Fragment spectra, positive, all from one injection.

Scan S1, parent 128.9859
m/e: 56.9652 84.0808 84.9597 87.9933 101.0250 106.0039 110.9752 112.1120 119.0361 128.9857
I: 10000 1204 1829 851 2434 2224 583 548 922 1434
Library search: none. No formula scored well. tR 21 s.

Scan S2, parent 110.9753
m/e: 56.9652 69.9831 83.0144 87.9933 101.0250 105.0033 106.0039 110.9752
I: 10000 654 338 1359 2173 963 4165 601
Probably not a sample metabolite as such: calcium adduct ion, CaC3H3O2+. tR 21 s.

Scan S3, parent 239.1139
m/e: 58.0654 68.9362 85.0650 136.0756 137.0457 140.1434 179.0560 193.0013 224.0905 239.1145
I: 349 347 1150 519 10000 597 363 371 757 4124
ion: - - [C5H9O+] [C8H10NO+] [C5H5N4O+] - - - - [C10H15N4O3+ (precursor)]
Tentative composition C10H15N4O3+. tR 27 s.

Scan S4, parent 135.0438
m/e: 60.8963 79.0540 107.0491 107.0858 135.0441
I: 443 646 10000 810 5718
ion: - [C6H7+] [C7H7O+] - [C8H7O2+ (precursor)]
Ion formula C8H7O2+; adduct and structure open. tR 53 s.
Chance of each structure for C8H8O3 [M+H-H2O]+: 27% 2-Hydroxyphenylacetic acid, O=C(O)Cc1ccccc1O; 73% not listed

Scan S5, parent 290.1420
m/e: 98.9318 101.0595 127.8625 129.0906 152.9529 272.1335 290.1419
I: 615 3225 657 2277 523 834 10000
ion: - [C5H9O2+] - [C7H13O2+] - - [C13H24NO4S+ (precursor)]
Tentative composition C13H24NO4S+. tR 111 s.

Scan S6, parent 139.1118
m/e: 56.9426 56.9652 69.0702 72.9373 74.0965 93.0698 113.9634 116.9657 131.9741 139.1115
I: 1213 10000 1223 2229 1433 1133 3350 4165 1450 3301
Ion formula C9H15O+; adduct and structure open. This scan alone may not settle the call. Some main peaks are unassigned, so the spectrum may be mixed. tR 131 s.

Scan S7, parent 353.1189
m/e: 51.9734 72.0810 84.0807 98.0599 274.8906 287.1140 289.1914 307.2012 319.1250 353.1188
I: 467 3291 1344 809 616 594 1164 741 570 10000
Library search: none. No formula scored well. By mass alone: 98.0599 C5H8NO+, 84.0807 C5H10N+, 72.0810 C4H10N+. tR 174 s.

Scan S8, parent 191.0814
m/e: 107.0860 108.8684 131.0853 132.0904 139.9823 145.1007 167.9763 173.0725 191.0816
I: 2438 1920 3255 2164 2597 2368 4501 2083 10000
Ion formula C10H11N2O2+; adduct and structure open. This scan alone may not settle the call. tR 177 s.

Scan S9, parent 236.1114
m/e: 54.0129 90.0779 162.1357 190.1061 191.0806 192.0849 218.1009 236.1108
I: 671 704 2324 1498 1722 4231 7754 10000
ion: - - - [C7H13N5Na+] - [C6H11N5NaO+] [C8H13N5NaO+] [C8H15N5NaO2+ (precursor)]
C8H15N5NaO2+; most likely C8H15N5O2 as [M+Na]+. No structure assigned. tR 178 s.
Chance of each structure for C8H15N5O2 [M+Na]+: 28% oxdralazine, NNc1ccc(N(CCO)CCO)nn1; 72% not listed

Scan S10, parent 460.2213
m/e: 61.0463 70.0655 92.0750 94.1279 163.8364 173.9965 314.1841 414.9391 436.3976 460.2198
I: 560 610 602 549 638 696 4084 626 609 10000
ion: - [C4H8N+] - - - - [C13H29KN3O3+] - - [C22H35KN3O5+ (precursor)]
Tentative composition C22H35KN3O5+. This ion alone may not settle the call. tR 181 s.

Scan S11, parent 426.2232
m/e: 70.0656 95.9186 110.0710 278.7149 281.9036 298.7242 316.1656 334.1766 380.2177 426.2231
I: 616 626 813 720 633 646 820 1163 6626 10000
ion: [C4H8N+] - [C5H8N3+] - - - [C17H22N3O3+] [C17H24N3O4+] [C19H30N3O5+] [C20H32N3O7+ (precursor)]
Tentative composition C20H32N3O7+. This ion alone may not settle the call. tR 196 s.

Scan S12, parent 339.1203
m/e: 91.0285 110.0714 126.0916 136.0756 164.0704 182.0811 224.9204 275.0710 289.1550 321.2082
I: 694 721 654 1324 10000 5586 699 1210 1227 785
ion: [C5H3N2+] - [C7H12NO+] [C8H10NO+] [C9H10NO2+] [C9H12NO3+] - - - -
Tentative composition C15H19N2O7+. tR 200 s.

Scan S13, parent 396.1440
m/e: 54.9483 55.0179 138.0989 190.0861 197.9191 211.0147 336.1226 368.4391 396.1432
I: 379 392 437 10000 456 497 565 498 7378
ion: - - - [C11H12NO2+] - - [C20H18NO4+] - [C22H22NO6+ (precursor)]
Tentative composition C22H22NO6+. tR 205 s.

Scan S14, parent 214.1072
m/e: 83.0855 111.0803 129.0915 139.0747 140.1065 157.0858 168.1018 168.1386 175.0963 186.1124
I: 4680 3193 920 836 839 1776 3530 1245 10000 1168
ion: [C6H11+] [C7H11O+] [C7H13O2+] [C8H11O2+] [C8H14NO+] [C8H13O3+] [C9H14NO2+] - [C8H15O4+] [C9H16NO3+]
Tentative composition C10H16NO4+. This spectrum alone may not be enough to confirm it. tR 207 s.
Chance of each structure for C10H17NO5 [M+H-H2O]+: 30% Suberyl glycine, O=C(O)CCCCCCC(=O)NCC(=O)O; 70% not listed

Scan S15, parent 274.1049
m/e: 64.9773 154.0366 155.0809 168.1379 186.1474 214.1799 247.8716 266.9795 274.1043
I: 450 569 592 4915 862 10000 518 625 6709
Ion formula C13H17NNaO4+; adduct and structure open. This ion alone may not settle the call. Some main peaks are unassigned, so the spectrum may be mixed. tR 223 s.

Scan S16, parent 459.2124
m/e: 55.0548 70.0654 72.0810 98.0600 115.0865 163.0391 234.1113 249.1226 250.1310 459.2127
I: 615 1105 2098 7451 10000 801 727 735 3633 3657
ion: [C4H7+] [C4H8N+] [C4H10N+] [C5H8NO+] [C5H11N2O+] [C9H7O3+] - [C13H17N2O3+] [C13H18N2O3+•] [C24H31N2O7+ (precursor)]
Tentative composition C24H31N2O7+. tR 225 s.

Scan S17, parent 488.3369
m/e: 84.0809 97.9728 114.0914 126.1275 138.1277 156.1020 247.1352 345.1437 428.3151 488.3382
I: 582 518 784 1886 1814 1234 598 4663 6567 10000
ion: [C5H10N+] - [C6H12NO+] [C8H16N+] [C9H16N+] [C8H14NO2+] - - [C27H42NO3+] [C29H46NO5+ (precursor)]
Tentative composition C29H46NO5+. tR 225 s.

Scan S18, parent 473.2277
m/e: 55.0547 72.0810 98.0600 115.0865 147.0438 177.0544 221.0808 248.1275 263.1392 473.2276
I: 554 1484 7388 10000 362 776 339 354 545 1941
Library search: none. Ranked ion formulas (unconfirmed): C25H33N2O7+ (score 0.60, explains 94%). Under C25H33N2O7+: fragment formulas: 263.1392 C14H19N2O3+, 177.0544 C10H9O3+, 115.0865 C5H11N2O+, 98.0600 C5H8NO+, 72.0810 C4H10N+, 55.0547 C4H7+. tR 236 s.

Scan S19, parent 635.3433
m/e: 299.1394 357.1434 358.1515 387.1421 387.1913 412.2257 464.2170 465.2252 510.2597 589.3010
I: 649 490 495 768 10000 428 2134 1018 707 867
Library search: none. Ranked ion formulas (unconfirmed): C35H47N4O7+ (score 0.09, explains 100%). tR 242 s.

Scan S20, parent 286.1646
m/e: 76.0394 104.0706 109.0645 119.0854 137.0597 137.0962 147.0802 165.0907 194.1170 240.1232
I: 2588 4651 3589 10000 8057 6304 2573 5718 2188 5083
ion: [C2H6NO2+] [C4H10NO2+] [C7H9O+] [C9H11+] [C8H9O2+] [C9H13O+] [C10H11O+] [C10H13O2+] [C11H16NO2+] [C12H18NO4+]
C14H24NO5+; most likely C14H23NO5 as [M+H]+. No structure assigned. Class: Carboxylic acids and derivatives. tR 245 s.

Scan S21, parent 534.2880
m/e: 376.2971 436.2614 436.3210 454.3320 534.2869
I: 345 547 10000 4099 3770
Tentative composition C27H45NNaO6S+. This ion alone may not settle the call. tR 250 s.

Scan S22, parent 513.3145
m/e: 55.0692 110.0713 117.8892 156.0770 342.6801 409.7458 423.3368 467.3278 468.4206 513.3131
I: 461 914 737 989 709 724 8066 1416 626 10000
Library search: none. No formula scored well. By mass alone: 156.0770 C6H10N3O2+, 110.0713 C5H8N3+. tR 258 s.

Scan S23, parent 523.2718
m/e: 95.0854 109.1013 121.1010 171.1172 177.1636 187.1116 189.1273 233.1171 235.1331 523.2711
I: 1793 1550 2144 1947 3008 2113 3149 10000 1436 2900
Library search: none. Ranked ion formulas (unconfirmed): C28H43O7S+ (score 0.80, explains 100%). If right, neutral C28H42O7S, [M+H]+. Under C28H43O7S+: fragments: 235.1331 C14H19O3+, 233.1171 C14H17O3+, 189.1273 C13H17O+, 187.1116 C13H15O+, 177.1636 C13H21+, 171.1172 C13H15+, 121.1010 C9H13+, 109.1013 C8H13+, 95.0854 C7H11+. tR 264 s.

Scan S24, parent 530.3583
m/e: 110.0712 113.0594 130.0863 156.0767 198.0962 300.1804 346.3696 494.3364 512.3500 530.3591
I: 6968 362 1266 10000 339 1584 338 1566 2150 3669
ion: [C5H8N3+] - [C6H12NO2+] [C6H10N3O2+] - [C15H26NO5+] - [C30H44N3O3+] - [C30H48N3O5+ (precursor)]
Likely His-CDCA, CC(CCC(=O)NC(Cc1cnc[nH]1)C(=O)O)C1CCC2C3C(O)CC4CC(O)CCC4(C)C3CCC12C or a close isomer (C30H47N3O5, [M+H]+). Class: Steroids and steroid derivatives. tR 269 s.

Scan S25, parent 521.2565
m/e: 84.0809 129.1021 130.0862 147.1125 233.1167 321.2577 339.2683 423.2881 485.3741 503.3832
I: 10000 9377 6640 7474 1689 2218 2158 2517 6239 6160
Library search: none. No formula scored well. By mass alone: 147.1125 C6H15N2O2+, 130.0862 C6H12NO2+, 129.1021 C6H13N2O+, 84.0809 C5H10N+. tR 270 s.

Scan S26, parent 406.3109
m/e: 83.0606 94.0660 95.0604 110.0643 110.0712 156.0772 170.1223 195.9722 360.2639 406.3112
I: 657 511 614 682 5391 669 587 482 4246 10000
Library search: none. No formula scored well. By mass alone: 156.0772 C6H10N3O2+, 110.0712 C5H8N3+, 95.0604 C5H7N2+, 83.0606 C4H7N2+. tR 272 s.

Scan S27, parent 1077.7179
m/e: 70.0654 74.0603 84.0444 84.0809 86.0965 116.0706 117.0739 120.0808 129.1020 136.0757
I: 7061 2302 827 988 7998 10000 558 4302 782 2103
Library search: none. No formula scored well. By mass alone: 136.0757 C8H10NO+, 129.1020 C6H13N2O+, 120.0808 C8H10N+, 116.0706 C5H10NO2+, 86.0965 C5H12N+, 84.0809 C5H10N+, 84.0444 C4H6NO+, 74.0603 C3H8NO+, 70.0654 C4H8N+. tR 274 s.

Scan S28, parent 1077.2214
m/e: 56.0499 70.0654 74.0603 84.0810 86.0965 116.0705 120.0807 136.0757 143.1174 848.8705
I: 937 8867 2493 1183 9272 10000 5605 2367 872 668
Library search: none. No formula scored well. By mass alone: 143.1174 C7H15N2O+, 136.0757 C8H10NO+, 120.0807 C8H10N+, 116.0705 C5H10NO2+, 86.0965 C5H12N+, 84.0810 C5H10N+, 74.0603 C3H8NO+, 70.0654 C4H8N+, 56.0499 C3H6N+. tR 275 s.

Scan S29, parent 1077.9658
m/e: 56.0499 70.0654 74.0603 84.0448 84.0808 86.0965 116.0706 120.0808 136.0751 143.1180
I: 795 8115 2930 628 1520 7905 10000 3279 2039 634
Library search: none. No formula scored well. By mass alone: 143.1180 C7H15N2O+, 136.0751 C8H10NO+, 120.0808 C8H10N+, 116.0706 C5H10NO2+, 86.0965 C5H12N+, 84.0808 C5H10N+, 84.0448 C4H6NO+, 74.0603 C3H8NO+, 70.0654 C4H8N+, 56.0499 C3H6N+. tR 276 s.

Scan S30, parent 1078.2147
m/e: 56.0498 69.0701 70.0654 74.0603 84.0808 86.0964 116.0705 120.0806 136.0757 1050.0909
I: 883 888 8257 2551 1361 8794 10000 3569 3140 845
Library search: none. No formula scored well. By mass alone: 136.0757 C8H10NO+, 120.0806 C8H10N+, 116.0705 C5H10NO2+, 86.0964 C5H12N+, 84.0808 C5H10N+, 74.0603 C3H8NO+, 70.0654 C4H8N+, 69.0701 C5H9+, 56.0498 C3H6N+. tR 276 s.

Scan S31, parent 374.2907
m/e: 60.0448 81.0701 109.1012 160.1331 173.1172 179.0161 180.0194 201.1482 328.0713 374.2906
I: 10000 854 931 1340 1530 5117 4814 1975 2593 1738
ion: [C2H6NO+] [C6H9+] [C8H13+] [C8H18NO2+] [C9H17O3+] - - [C11H21O3+] - [C20H40NO5+ (precursor)]
Tentative composition C20H40NO5+. This scan alone may not settle the call. tR 280 s.

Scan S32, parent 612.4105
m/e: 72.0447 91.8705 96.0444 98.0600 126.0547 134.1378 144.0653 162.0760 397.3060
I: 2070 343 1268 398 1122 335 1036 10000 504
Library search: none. Ranked ion formulas (unconfirmed): C33H58NO9+ (score 0.77, explains 82%). By mass alone: 162.0760 C6H12NO4+, 144.0653 C6H10NO3+, 126.0547 C6H8NO2+, 96.0444 C5H6NO+, 72.0447 C3H6NO+. tR 281 s.

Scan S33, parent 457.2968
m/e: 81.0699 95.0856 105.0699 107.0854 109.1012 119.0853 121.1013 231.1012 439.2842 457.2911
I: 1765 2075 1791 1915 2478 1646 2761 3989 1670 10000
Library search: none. No formula scored well. By mass alone: 121.1013 C9H13+, 119.0853 C9H11+, 109.1012 C8H13+, 107.0854 C8H11+, 105.0699 C8H9+, 95.0856 C7H11+, 81.0699 C6H9+. tR 283 s.

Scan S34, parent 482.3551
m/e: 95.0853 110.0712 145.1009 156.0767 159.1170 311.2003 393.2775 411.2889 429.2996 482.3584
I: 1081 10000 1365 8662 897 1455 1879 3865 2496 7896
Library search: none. No formula scored well. By mass alone: 159.1170 C12H15+, 156.0767 C6H10N3O2+, 145.1009 C11H13+, 110.0712 C5H8N3+, 95.0853 C7H11+. tR 284 s.

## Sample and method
Source given for the study: environmental samples
Instrument: Q Exactive
Method: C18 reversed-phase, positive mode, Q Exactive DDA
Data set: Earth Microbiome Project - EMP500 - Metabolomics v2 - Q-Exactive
